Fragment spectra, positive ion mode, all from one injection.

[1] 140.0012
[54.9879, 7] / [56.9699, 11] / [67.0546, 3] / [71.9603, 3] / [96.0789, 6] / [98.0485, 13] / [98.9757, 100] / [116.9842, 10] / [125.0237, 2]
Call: Reads as inorganic or metal-containing ion. Elutes at 5.3 min.

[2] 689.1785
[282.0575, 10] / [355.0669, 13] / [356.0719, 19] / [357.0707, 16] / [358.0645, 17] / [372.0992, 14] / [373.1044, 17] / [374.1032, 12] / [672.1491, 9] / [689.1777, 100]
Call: Mass differences fit NH3 to 672.1491. Candidate ion formulas, none certain: C26H33N4O18+ (score 0.32, explains 100%). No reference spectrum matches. Elutes at 6.2 min.

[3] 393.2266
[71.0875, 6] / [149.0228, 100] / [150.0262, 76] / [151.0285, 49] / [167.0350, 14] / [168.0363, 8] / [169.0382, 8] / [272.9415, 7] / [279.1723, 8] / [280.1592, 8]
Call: Ion formula probably C22H33O6+. This spectrum alone may not be enough to confirm it. Elutes at 5.4 min.

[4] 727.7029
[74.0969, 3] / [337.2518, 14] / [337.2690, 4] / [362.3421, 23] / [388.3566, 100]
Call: C46H92N2NaO2+; most likely C46H92N2O2 as [M+Na]+. No structure assigned. This ion alone may not settle the call. Elutes at 5.5 min.
Assigned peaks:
  362.3421 C24H44NO+

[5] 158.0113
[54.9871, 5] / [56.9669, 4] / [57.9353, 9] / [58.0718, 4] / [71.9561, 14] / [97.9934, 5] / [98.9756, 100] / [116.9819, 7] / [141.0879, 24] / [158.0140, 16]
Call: Reads as inorganic or metal-containing ion. Elutes at 5.4 min.

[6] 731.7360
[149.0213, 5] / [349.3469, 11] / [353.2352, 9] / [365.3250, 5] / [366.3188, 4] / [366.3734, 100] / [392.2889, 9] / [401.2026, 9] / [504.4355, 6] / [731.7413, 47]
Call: The ion at 366.3734 would be the monomer if this is a proton-bound dimer. Candidate ion formulas, none certain: C48H95N2O2+ (score 0.24, explains 46%). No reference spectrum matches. Elutes at 5.5 min.

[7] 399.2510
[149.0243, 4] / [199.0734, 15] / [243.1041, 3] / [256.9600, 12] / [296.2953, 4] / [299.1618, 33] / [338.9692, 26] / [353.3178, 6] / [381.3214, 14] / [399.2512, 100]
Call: [M+H]+ of C18H39O7P; probably Tri(butoxyethyl)phosphate, CCCCOCCOP(=O)(OCCOCCCC)OCCOCCCC or a near isomer. Elutes at 6.4 min.

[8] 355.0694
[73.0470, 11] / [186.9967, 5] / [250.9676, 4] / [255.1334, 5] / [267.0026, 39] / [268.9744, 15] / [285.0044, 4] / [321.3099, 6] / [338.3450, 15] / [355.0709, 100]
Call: Reads as siloxane background ion. Elutes at 5.4 min.

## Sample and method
Sample: method: reversed phase LC-QTOF; run type: standard; material: lipid standards
Data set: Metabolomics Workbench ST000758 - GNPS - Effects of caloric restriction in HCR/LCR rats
